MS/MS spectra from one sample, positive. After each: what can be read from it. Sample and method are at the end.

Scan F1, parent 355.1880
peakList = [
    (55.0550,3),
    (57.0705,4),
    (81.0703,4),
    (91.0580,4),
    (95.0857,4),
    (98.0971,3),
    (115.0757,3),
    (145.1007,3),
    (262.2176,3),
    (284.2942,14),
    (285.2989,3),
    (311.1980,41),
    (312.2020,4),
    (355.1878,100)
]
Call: By mass alone: 115.0757 C6H11O2+, 95.0857 C7H11+, 81.0703 C6H9+. Retention 8.6 min.

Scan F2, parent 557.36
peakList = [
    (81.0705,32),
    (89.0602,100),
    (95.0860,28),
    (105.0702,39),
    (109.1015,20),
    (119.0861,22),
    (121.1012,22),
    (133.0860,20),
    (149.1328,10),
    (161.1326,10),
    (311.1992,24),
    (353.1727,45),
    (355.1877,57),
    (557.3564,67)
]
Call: By mass alone: 105.0702 C8H9+, 95.0860 C7H11+, 89.0602 C4H9O2+. Possible markers: 89.0602 (polyethylene glycol unit). Retention 8.7 min.

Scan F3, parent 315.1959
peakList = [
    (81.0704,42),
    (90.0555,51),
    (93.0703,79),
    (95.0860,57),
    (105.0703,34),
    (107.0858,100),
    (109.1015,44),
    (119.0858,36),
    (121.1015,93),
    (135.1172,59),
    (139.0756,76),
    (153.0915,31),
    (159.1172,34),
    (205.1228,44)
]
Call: By mass alone: 139.0756 C8H11O2+, 107.0858 C8H11+, 93.0703 C7H9+. Retention 8.7 min.

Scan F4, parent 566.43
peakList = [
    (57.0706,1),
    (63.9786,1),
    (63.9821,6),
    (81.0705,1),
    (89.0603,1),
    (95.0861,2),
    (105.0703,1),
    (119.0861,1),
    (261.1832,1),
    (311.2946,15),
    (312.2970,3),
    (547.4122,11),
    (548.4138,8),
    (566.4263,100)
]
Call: By mass alone: 95.0861 C7H11+, 89.0603 C4H9O2+, 81.0705 C6H9+. Retention 8.7 min.

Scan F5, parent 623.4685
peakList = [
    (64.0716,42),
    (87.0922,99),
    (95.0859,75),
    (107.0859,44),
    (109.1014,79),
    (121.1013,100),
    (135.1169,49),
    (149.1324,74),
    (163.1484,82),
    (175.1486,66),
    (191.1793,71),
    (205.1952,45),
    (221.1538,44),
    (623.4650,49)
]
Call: By mass alone: 163.1484 C12H19+, 109.1014 C8H13+, 87.0922 C4H11N2+. Retention 8.7 min.

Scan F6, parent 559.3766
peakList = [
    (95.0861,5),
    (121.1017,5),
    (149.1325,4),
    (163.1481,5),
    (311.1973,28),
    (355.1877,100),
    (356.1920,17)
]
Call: By mass alone: 163.1481 C12H19+. Retention 8.7 min.

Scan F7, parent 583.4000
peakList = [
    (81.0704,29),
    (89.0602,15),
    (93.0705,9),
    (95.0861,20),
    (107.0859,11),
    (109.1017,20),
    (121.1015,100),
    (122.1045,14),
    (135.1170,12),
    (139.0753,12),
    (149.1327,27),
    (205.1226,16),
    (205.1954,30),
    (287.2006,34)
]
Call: By mass alone: 149.1327 C11H17+, 95.0861 C7H11+, 81.0704 C6H9+. Retention 8.7 min.

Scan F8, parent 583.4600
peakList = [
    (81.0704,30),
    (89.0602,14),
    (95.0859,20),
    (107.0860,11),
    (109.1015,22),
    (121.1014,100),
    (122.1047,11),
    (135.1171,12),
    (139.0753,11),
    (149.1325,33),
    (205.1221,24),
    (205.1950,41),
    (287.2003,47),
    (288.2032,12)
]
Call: By mass alone: 149.1325 C11H17+, 109.1015 C8H13+, 81.0704 C6H9+. Retention 8.8 min.

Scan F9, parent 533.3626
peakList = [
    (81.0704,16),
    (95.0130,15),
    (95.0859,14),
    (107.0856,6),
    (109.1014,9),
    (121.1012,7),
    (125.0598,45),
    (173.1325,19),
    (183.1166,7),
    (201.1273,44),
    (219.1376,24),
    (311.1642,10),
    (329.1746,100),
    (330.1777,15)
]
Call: By mass alone: 173.1325 C13H17+, 125.0598 C7H9O2+, 81.0704 C6H9+. Retention 8.8 min.

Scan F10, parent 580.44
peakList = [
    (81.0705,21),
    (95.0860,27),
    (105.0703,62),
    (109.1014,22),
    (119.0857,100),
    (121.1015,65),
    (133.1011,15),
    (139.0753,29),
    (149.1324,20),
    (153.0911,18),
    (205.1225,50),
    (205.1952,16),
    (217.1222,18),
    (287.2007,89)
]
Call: By mass alone: 119.0857 C9H11+, 105.0703 C8H9+, 95.0860 C7H11+. Retention 8.8 min.

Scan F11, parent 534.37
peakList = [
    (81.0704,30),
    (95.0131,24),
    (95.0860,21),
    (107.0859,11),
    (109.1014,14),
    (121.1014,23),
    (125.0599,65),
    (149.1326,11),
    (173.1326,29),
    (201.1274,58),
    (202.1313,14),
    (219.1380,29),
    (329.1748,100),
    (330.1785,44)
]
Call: By mass alone: 173.1326 C13H17+, 125.0599 C7H9O2+, 81.0704 C6H9+. Retention 8.8 min.

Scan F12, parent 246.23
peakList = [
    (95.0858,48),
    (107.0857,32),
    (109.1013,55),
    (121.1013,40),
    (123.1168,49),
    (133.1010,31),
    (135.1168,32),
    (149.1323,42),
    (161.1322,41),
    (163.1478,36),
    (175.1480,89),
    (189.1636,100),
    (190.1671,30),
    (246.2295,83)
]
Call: Ion formula C18H29+; adduct and structure open. What was isolated is the M+1 isotope of that ion. Retention 8.8 min.

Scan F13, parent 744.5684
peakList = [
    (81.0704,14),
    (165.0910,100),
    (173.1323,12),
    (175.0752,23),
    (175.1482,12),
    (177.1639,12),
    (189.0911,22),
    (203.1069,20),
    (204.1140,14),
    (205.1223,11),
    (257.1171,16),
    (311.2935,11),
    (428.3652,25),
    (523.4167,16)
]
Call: By mass alone: 173.1323 C13H17+, 81.0704 C6H9+. Retention 8.8 min.

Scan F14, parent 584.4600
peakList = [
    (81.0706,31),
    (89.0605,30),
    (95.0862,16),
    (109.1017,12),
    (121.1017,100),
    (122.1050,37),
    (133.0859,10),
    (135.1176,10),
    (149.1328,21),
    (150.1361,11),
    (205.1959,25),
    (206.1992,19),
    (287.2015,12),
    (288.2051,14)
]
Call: By mass alone: 149.1328 C11H17+, 109.1017 C8H13+. Retention 8.9 min.

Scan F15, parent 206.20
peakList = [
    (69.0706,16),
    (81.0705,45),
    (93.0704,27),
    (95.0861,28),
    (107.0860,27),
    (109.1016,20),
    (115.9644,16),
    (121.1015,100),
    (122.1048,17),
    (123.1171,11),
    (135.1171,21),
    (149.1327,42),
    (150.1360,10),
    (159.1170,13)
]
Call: No confident match or formula. Retention 8.9 min.

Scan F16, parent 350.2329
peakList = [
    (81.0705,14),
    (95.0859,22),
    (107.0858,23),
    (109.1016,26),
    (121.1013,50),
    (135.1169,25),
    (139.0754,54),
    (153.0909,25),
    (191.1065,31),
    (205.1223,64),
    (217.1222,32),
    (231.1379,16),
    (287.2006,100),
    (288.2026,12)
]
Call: By mass alone: 109.1016 C8H13+, 107.0858 C8H11+, 95.0859 C7H11+. Retention 8.9 min.

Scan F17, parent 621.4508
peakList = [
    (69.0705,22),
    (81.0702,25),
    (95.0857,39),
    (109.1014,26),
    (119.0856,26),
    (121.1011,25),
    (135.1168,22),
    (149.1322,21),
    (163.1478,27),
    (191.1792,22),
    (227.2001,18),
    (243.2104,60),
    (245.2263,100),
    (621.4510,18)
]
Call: By mass alone: 163.1478 C12H19+, 109.1014 C8H13+, 95.0857 C7H11+. Retention 9.0 min.

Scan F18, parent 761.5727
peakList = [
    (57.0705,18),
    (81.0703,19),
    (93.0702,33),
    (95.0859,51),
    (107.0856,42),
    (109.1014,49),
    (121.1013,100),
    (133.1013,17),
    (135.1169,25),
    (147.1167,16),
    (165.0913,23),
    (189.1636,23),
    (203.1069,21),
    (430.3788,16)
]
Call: By mass alone: 109.1014 C8H13+, 107.0856 C8H11+, 95.0859 C7H11+. Retention 9.1 min.

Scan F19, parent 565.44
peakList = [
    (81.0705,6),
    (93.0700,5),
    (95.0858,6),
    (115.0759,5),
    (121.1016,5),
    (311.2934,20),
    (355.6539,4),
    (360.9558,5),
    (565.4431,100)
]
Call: By mass alone: 115.0759 C6H11O2+, 95.0858 C7H11+, 93.0700 C7H9+. Retention 9.7 min.

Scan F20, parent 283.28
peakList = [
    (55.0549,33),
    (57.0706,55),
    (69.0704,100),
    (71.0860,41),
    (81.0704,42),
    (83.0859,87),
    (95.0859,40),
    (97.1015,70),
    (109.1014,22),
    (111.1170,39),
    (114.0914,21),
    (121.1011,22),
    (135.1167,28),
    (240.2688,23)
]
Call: By mass alone: 83.0859 C6H11+, 81.0704 C6H9+, 69.0704 C5H9+. Retention 9.7 min.

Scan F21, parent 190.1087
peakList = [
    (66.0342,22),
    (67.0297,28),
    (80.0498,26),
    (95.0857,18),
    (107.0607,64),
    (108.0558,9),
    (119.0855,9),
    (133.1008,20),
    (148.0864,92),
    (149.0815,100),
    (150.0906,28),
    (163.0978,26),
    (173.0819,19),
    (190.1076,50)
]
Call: By mass alone: 173.0819 C9H9N4+, 163.0978 C8H11N4+, 107.0607 C6H7N2+. Retention 9.8 min.

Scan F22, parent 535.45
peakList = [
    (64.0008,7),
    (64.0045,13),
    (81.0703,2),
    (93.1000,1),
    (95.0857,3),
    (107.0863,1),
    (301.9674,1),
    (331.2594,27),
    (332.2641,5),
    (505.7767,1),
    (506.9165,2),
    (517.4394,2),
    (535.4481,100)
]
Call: By mass alone: 95.0857 C7H11+, 81.0703 C6H9+. Retention 10.4 min.

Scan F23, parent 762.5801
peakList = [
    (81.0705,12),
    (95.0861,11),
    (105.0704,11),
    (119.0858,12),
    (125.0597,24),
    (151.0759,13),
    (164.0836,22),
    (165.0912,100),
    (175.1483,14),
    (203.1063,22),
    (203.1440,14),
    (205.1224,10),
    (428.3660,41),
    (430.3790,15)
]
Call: By mass alone: 165.0912 C10H13O2+, 151.0759 C9H11O2+, 125.0597 C7H9O2+. Retention 10.5 min.

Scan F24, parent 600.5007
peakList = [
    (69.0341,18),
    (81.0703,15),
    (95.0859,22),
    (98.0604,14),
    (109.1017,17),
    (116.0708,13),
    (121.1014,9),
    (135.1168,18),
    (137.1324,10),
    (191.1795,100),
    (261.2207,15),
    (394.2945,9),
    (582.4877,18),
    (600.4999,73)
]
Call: By mass alone: 109.1017 C8H13+, 95.0859 C7H11+, 81.0703 C6H9+. Retention 10.5 min.

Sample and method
Species: Euphorbiaceae
Acquired on: Q-Exactive Plus
Preparation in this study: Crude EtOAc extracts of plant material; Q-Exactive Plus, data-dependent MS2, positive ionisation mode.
Extract: ethyl acetate
Method: Q-Exactive Plus, ddMS2, positive mode
Material: plant crude extract
Setting: New Caledonia
Project: New Caledonian Euphorbiaceae part1
Repository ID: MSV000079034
